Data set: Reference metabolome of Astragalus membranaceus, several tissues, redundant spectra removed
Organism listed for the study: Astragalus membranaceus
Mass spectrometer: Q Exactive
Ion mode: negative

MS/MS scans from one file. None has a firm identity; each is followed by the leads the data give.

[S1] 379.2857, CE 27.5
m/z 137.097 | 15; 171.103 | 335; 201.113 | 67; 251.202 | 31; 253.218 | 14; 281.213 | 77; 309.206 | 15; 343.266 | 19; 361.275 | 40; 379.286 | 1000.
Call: C23H39O4-; most likely C23H40O4 as [M-H]-. No structure assigned.
Annotated peaks: 137.097 C9H13O-; 171.103 C9H15O3-; 201.113 C10H17O4- loss of C13H22; 251.202 C16H27O2- loss of C7H12O2; 253.218 C16H29O2- loss of C7H10O2; 281.213 C17H29O3- loss of C6H10O; 343.266 C23H35O2- loss of 2 H2O; 361.275 C23H37O3- loss of H2O; 379.286 C23H39O4- precursor

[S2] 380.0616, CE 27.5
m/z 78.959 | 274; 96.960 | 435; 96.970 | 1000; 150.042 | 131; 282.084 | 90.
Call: C10H15N5O9P-; most likely C10H16N5O9P as [M-H]-. No structure assigned.
Annotated peaks: 78.959 O3P-; 96.970 H2O4P-; 150.042 C5H4N5O-; 282.084 C10H12N5O5- loss of H3PO4
Possible structures for C10H16N5O9P [M-H]- (probability): Nc1nc(NC2OC(COP(=O)(O)O)C(O)C2O)c(NC=O)c(=O)[nH]1: 0.37; something else: 0.63

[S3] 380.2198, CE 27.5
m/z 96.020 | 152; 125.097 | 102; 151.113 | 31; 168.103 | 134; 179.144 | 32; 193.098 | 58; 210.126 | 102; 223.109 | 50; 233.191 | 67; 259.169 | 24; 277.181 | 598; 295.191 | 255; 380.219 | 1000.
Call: Candidate ion formulas, none certain: C19H30N3O5- (score 0.67, explains 89%). Top candidate: [M-H]- of C19H31N3O5. Assuming C19H30N3O5-: fragment formulas: 295.191 C17H27O4-, 277.181 C17H25O3-, 233.191 C16H25O-, 223.109 C11H15N2O3-, 210.126 C10H16N3O2-, 193.098 C10H13N2O2-, 179.144 C12H19O-, 168.103 C9H14NO2-, 151.113 C10H15O-, 125.097 C8H13O-, 96.020 C3H2N3O-.

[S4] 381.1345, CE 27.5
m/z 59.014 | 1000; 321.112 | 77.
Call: Tentative composition C22H21O6-.
Annotated peaks: 59.014 C2H3O2-

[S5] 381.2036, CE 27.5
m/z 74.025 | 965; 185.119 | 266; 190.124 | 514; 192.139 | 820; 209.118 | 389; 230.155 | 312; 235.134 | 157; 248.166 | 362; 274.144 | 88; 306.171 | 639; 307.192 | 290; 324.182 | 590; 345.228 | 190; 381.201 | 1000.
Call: Precursor loses HCl to 345.228, C2H5NO2 to 306.171. Fragments with one fitting formula: 74.025 C2H4NO2-. Possible markers: 74.025 (glycinate). Candidate ion formulas, none certain: C19H29N2O6- (score 0.36, explains 93%).

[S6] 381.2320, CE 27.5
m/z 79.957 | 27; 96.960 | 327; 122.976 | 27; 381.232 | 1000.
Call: [M-H]- of C18H38O6S; a weak lead is 2-(2-tetradecoxyethoxy)ethyl hydrogen sulfate, CCCCCCCCCCCCCCOCCOCCOS(=O)(=O)O or something close to it.
Annotated peaks: 96.960 HO4S-; 122.976 C2H3O4S-; 381.232 C18H37O6S- precursor
Possible structures for C18H38O6S [M-H]- (probability): 2-(2-tetradecoxyethoxy)ethyl hydrogen sulfate, CCCCCCCCCCCCCCOCCOCCOS(=O)(=O)O: 0.60; something else: 0.40

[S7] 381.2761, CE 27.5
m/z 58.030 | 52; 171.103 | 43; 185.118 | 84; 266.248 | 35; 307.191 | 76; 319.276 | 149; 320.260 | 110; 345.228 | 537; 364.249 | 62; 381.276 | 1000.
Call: Fragments with one fitting formula: 171.103 C9H15O3-, 58.030 C2H4NO-.

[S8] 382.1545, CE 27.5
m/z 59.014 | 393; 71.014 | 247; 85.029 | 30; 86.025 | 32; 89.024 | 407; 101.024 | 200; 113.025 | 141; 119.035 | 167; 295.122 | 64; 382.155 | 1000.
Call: C15H28NO8S-; most likely C15H29NO8S as [M-H]-. No structure assigned.
Annotated peaks: 59.014 C2H3O2-; 71.014 C3H3O2-; 85.029 C4H5O2-; 86.025 C3H4NO2-; 89.024 C3H5O3-; 101.024 C4H5O3-; 113.025 C5H5O3-; 119.035 C4H7O4-; 295.122 C12H23O6S- loss of C3H5NO2; 382.155 C15H28NO8S- precursor
Possible structures for C15H29NO8S [M-H]- (probability): NC(CSCCCCCCOC1OC(CO)C(O)C(O)C1O)C(=O)O (in silico): 0.10; CCC(=S)NC(COC1OC(CO)C(O)C(O)C1O)C(O)C(O)CC: 0.04; something else: 0.86

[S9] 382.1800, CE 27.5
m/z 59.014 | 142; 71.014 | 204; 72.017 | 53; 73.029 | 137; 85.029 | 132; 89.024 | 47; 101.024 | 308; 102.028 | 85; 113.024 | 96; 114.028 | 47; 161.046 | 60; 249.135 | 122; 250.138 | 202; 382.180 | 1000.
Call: Precursor loses C5H8O4 to 250.138. Fragments with one fitting formula: 113.024 C5H5O3-, 101.024 C4H5O3-, 89.024 C3H5O3-, 85.029 C4H5O2-, 73.029 C3H5O2-, 71.014 C3H3O2-, 59.014 C2H3O2-. Possible markers: 113.024 (hexuronic acid or hexose fragment), 89.024 (lactate).

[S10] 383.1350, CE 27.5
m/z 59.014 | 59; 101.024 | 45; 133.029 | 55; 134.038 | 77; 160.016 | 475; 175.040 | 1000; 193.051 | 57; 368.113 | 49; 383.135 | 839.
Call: [M-H]- of C18H24O9; a weak lead is CCOC1OC(CO)C(OC(=O)C=Cc2ccc(O)c(OC)c2)C(O)C1O or something close to it.
Annotated peaks: 59.014 C2H3O2-; 101.024 C4H5O3-; 133.029 C8H5O2-; 175.040 C10H7O3-; 193.051 C10H9O4- loss of C8H14O5; 383.135 C18H23O9- precursor
Possible structures for C18H24O9 [M-H]- (probability): CCOC1OC(CO)C(OC(=O)C=Cc2ccc(O)c(OC)c2)C(O)C1O: 0.35; CCOC1OC(CO)C(O)(C(=O)C=Cc2ccc(O)c(OC)c2)C(O)C1O: 0.05; something else: 0.60

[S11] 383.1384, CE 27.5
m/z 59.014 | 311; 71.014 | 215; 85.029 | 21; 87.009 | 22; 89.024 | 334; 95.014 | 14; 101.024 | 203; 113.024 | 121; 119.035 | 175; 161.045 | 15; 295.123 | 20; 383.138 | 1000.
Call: C15H27O9S-; most likely C15H28O9S as [M-H]-. No structure assigned.
Annotated peaks: 59.014 C2H3O2-; 71.014 C3H3O2-; 85.029 C4H5O2-; 87.009 C3H3O3-; 89.024 C3H5O3-; 95.014 C5H3O2-; 101.024 C4H5O3-; 113.024 C5H5O3-; 119.035 C4H7O4-; 161.045 C6H9O5-; 295.123 C12H23O6S- loss of C3H4O3; 383.138 C15H27O9S- precursor

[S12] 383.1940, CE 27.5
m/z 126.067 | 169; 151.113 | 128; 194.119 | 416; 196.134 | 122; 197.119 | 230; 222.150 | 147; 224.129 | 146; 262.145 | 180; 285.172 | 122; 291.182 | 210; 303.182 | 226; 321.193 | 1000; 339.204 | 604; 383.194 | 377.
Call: Precursor loses CO2 to 339.204. Fragments with one fitting formula: 151.113 C10H15O-, 126.067 C5H8N3O-. Candidate ion formulas, none certain: C17H27N4O6- (score 0.25, explains 100%).

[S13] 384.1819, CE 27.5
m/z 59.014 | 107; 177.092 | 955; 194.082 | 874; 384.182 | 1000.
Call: C22H26NO5-; most likely C22H27NO5 as [M-H]-. No structure assigned.
Annotated peaks: 59.014 C2H3O2-; 177.092 C11H13O2-; 194.082 C10H12NO3- loss of C12H14O2; 384.182 C22H26NO5- precursor

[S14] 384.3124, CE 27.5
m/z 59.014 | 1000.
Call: C22H42NO4-; most likely C22H43NO4 as [M-H]-. No structure assigned.
Annotated peaks: 59.014 C2H3O2-
Possible structures for C22H43NO4 [M-H]- (probability): [(2R,3S)-2-acetamido-1-hydroxyoctadecan-3-yl] acetate, CCCCCCCCCCCCCCCC(OC(C)=O)C(CO)NC(C)=O: 0.15; 1,2-diacetylsphingosine, CCCCCCCCCCCCCCCC(O)C(COC(C)=O)NC(C)=O: 0.06; something else: 0.79

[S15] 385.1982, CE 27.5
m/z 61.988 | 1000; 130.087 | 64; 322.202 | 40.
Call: Tentative composition C18H29N2O7-.
Annotated peaks: 130.087 C6H12NO2-

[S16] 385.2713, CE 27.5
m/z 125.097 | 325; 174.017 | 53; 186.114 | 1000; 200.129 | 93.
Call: Candidate ion formulas, none certain: C20H37N2O5- (score 0.68, explains 81%). Assuming C20H37N2O5-: fragment formulas: 200.129 C10H18NO3-, 186.114 C9H16NO3-, 125.097 C8H13O-.

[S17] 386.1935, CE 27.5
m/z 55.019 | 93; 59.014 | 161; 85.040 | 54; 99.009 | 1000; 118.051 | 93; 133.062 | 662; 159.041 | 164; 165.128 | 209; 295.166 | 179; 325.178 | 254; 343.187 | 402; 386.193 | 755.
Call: Precursor loses HNCO to 343.187. Candidate ion formulas, none certain: C17H28N3O7- (score 0.52, explains 90%). Top candidate: [M-H]- of C17H29N3O7. Assuming C17H28N3O7-: assigned ions: 343.187 C16H27N2O6-, 325.178 C16H25N2O5-, 295.166 C15H23N2O4-, 165.128 C11H17O-, 159.041 C5H7N2O4-, 133.062 C4H9N2O3-, 118.051 C4H8NO3-, 99.009 C4H3O3-, 85.040 C3H5N2O-, 59.014 C2H3O2-, 55.019 C3H3O-.

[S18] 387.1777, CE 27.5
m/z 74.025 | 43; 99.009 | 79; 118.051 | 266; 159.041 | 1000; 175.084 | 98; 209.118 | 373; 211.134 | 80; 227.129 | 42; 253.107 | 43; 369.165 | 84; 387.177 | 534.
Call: Fragments with one fitting formula: 118.051 C4H8NO3-, 99.009 C4H3O3-.

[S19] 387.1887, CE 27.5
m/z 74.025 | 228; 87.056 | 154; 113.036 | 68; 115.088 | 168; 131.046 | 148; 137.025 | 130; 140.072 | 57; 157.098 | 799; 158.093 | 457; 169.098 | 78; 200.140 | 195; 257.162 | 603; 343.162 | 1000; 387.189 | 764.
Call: C16H27N4O7-; most likely C16H28N4O7 as [M-H]-. No structure assigned.
Annotated peaks: 74.025 C2H4NO2-; 87.056 C3H7N2O-; 113.036 C4H5N2O2-; 115.088 C5H11N2O-; 131.046 C4H7N2O3-; 137.025 C7H5O3-; 140.072 C7H10NO2-; 157.098 C7H13N2O2-; 158.093 C6H12N3O2-; 169.098 C8H13N2O2-; 200.140 C9H18N3O2- loss of C7H9NO5; 257.162 C11H21N4O3- loss of C5H6O4; 343.162 C14H23N4O6- loss of C2H4O; 387.189 C16H27N4O7- precursor

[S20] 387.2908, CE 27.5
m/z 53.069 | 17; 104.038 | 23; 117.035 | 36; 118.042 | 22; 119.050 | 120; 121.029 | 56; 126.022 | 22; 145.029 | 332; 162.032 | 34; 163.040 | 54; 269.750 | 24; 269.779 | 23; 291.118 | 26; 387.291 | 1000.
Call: [M-H]- of C25H40O3; probably Hexadecyl 3-(4-hydroxyphenyl)prop-2-enoate, CCCCCCCCCCCCCCCCOC(=O)C=Cc1ccc(O)cc1 or a near isomer.
Annotated peaks: 117.035 C8H5O-; 119.050 C8H7O-; 121.029 C7H5O2-; 145.029 C9H5O2-; 162.032 C9H6O3-•; 163.040 C9H7O3-; 387.291 C25H39O3- precursor
Possible structures for C25H40O3 [M-H]- (probability): Hexadecyl 3-(4-hydroxyphenyl)prop-2-enoate, CCCCCCCCCCCCCCCCOC(=O)C=Cc1ccc(O)cc1: 0.70; octyl 3-(4-octoxyphenyl)prop-2-enoate, CCCCCCCCOC(=O)C=Cc1ccc(OCCCCCCCC)cc1: 0.03; something else: 0.27

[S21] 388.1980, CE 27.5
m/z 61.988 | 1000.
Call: Tentative composition C18H30NO8-.

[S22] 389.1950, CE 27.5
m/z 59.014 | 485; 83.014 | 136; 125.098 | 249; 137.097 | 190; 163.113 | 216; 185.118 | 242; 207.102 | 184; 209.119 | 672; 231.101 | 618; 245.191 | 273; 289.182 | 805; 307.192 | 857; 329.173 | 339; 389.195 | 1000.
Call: Fragments with one fitting formula: 163.113 C11H15O-, 137.097 C9H13O-, 125.098 C8H13O-, 83.014 C4H3O2-, 59.014 C2H3O2-.

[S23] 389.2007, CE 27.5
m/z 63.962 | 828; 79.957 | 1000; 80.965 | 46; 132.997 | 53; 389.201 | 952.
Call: Candidate ion formulas, none certain: C19H33O6S- (score 0.09, explains 95%).

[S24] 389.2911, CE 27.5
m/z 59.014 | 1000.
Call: C21H41O6-; most likely C21H42O6 as [M-H]-. No structure assigned.
Annotated peaks: 59.014 C2H3O2-

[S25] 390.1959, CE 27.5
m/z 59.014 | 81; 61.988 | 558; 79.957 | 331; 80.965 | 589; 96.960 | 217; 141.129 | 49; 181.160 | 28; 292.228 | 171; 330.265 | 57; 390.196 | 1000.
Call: Candidate ion formulas, none certain: C18H32NO6S- (score 0.80, explains 80%). Assuming C18H32NO6S-: peaks explained: 292.228 C18H30NO2-, 181.160 C12H21O-, 141.129 C9H17O-, 96.960 HO4S-, 80.965 HO3S-, 59.014 C2H3O2-.

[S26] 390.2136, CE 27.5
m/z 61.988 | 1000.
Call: Candidate ion formulas, none certain: C18H32NO8- (score 0.89, explains 80%).

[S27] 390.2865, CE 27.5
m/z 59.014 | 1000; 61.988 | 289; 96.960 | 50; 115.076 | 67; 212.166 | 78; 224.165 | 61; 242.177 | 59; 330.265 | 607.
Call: Tentative composition C20H40NO6-.
Annotated peaks: 59.014 C2H3O2-; 115.076 C6H11O2-; 212.166 C12H22NO2- loss of C8H18O4; 242.177 C13H24NO3- loss of C7H16O3; 330.265 C18H36NO4- loss of C2H4O2

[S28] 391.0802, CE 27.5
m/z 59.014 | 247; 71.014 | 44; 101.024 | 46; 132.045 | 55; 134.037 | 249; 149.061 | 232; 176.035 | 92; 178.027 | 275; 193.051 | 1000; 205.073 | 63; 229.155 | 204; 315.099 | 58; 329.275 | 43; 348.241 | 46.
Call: [M+Cl]- of C16H20O9; a weak lead is COc1cc(C=CC(=O)O)ccc1OC1OC(CO)C(O)C(O)C1O or something close to it.
Annotated peaks: 59.014 C2H3O2-; 71.014 C3H3O2-; 101.024 C4H5O3-; 134.037 C8H6O2-•; 149.061 C9H9O2-; 178.027 C9H6O4-•; 193.051 C10H9O4- loss of C6H11ClO5; 205.073 C8H13O6- loss of C8H7ClO3
Possible structures for C16H20O9 [M+Cl]- (probability): COc1cc(C=CC(=O)O)ccc1OC1OC(CO)C(O)C(O)C1O: 0.06; COc1ccc(C=CC(=O)O)c(OC2OC(CO)C(O)C(O)C2O)c1: 0.05; something else: 0.89

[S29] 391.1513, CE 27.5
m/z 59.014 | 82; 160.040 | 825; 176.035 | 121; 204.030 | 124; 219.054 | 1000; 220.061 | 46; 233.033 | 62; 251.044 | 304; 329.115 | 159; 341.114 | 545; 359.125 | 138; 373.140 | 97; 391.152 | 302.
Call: Tentative composition C19H23N2O7-.
Annotated peaks: 59.014 C2H3O2-; 160.040 C9H6NO2-; 176.035 C9H6NO3-; 204.030 C10H6NO4- loss of C9H17NO3; 219.054 C11H9NO4-•; 220.061 C11H10NO4- loss of C8H13NO3; 251.044 C11H9NO6-•; 329.115 C17H17N2O5- loss of C2H6O2; 341.114 C18H17N2O5- loss of CH6O2; 359.125 C18H19N2O6- loss of CH4O; 373.140 C19H21N2O6- loss of H2O; 391.152 C19H23N2O7- precursor
